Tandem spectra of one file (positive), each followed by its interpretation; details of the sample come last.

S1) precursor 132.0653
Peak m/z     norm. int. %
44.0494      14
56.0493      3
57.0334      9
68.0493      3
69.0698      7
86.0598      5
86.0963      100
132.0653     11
Ion formula C5H10NO3+; adduct and structure open. Much of the strong signal is not assigned to this ion. The spectrum may be mixed. Retention time: 605 s. CE 50.

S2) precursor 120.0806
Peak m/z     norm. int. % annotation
56.0494      54           C3H6N+ (C5H4 lost)
57.0334      4
74.0599      57
77.0384      3            C6H5+ (C2H5N lost)
84.0443      4
91.0542      6            C7H7+ (CH3N lost)
93.0697      10           C7H9+ (HCN lost)
102.0548     13
103.0541     49           C8H7+ (NH3 lost)
105.0447     2
120.0806     100          C8H10N+ (precursor)
Ion formula C8H10N+; adduct and structure open. Possibly formed in the source. The spectrum may be mixed. Retention time: 605 s. CE 50.

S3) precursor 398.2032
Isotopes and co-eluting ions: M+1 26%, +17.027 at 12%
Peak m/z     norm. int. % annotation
83.0601      8            C4H7N2+
86.0962      20           C5H12N+
93.0447      6            C5H5N2+
95.0605      5            C5H7N2+
110.0711     100          C5H8N3+
178.1335     21           C10H16N3+
223.1552     22           C11H19N4O+
251.1505     5            C12H19N4O2+
[M+H]+ of C17H27N5O6; a weak lead is CCC(C)C(NC(=O)C(N)Cc1cnc[nH]1)C(=O)NC(CCC(=O)O)C(=O)O or something close to it. Class: Polypeptides. Retention time: 605 s. CE 50.
Chance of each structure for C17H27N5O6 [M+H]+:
- CCC(C)C(NC(=O)C(N)Cc1cnc[nH]1)C(=O)NC(CCC(=O)O)C(=O)O: 40%
- CC(C)CC(NC(=O)C(N)Cc1cnc[nH]1)C(=O)NC(CCC(=O)O)C(=O)O: 8%
- none of these: 52%

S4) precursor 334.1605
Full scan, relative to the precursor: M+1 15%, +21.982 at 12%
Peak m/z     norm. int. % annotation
55.0542      8            C4H7+
60.0442      28           C2H6NO+
72.0807      100          C4H10N+
84.0442      12           C4H6NO+
86.0961      5            C5H12N+
87.0550      15           C3H7N2O+
102.0550     4
114.0913     20           C6H12NO+
130.0503     6            C5H8NO3+
148.0605     11           C5H10NO4+
159.1126     89           C7H15N2O2+
173.1278     4
187.1085     5            C8H15N2O3+
[M+H]+ of C13H23N3O7; a weak lead is Ser-Val-Glu, CC(C)C(NC(=O)C(N)CO)C(=O)NC(CCC(=O)O)C(=O)O or something close to it. Class: Polypeptides. Retention time: 604 s. CE 50.
Chance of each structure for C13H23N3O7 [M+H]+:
- Ser-Val-Glu, CC(C)C(NC(=O)C(N)CO)C(=O)NC(CCC(=O)O)C(=O)O: 58%
- none of these: 42%

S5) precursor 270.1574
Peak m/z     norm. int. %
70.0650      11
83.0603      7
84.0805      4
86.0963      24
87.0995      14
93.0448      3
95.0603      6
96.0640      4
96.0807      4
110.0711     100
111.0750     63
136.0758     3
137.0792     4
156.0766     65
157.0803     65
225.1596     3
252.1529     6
Small ions: 156.0766 C6H10N3O2+, 110.0711 C5H8N3+, 95.0603 C5H7N2+, 86.0963 C5H12N+, 83.0603 C4H7N2+, 70.0650 C4H8N+. Commonly read as 110.0711 (histidine immonium), 86.0963 (leucine or isoleucine immonium), though other structures fit. The spectrum may be mixed. Retention time: 604 s. CE 50.

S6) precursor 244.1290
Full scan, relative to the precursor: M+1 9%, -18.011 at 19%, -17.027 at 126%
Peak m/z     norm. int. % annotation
70.0650      100          C4H8N+
84.0443      7            C4H6NO+
84.0807      14           C5H10N+
130.0500     10           C5H8NO3+
130.0867     5            C6H12NO2+
141.1022     3
147.0757     10           C5H11N2O3+ (C5H7NO lost)
173.1285     3
[M+H]+ of C10H17N3O4; probably Pro-Gln, NC(=O)CCC(NC(=O)C1CCCN1)C(=O)O or a near isomer. Retention time: 603 s. CE 50.
Chance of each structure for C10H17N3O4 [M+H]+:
- Pro-Gln, NC(=O)CCC(NC(=O)C1CCCN1)C(=O)O: 80%
- none of these: 20%

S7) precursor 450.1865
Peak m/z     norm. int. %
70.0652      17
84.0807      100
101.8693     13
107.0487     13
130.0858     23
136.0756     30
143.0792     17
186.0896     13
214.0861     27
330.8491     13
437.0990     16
Small ions: 136.0756 C8H10NO+, 130.0858 C6H12NO2+, 107.0487 C7H7O+, 84.0807 C5H10N+, 70.0652 C4H8N+. Commonly read as 136.0756 (tyrosine immonium), 84.0807 (lysine or pipecolate immonium), 70.0652 (proline immonium), though other structures fit. Retention time: 603 s. CE 50.

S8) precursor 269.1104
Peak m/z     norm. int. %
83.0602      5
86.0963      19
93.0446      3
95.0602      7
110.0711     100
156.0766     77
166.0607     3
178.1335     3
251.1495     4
Ion formula C10H18N2NaO5+; adduct and structure open. Another ion of the same compound would help confirm this. The spectrum may be mixed. Retention time: 603 s. CE 50.

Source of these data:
Organism: Escherichia coli
Mass spectrometer: Thermo Orbitrap Exploris 240
Run details: strain: clinical isolate; dose: 4x MIC; time: 2 h; material: culture supernatant
Study: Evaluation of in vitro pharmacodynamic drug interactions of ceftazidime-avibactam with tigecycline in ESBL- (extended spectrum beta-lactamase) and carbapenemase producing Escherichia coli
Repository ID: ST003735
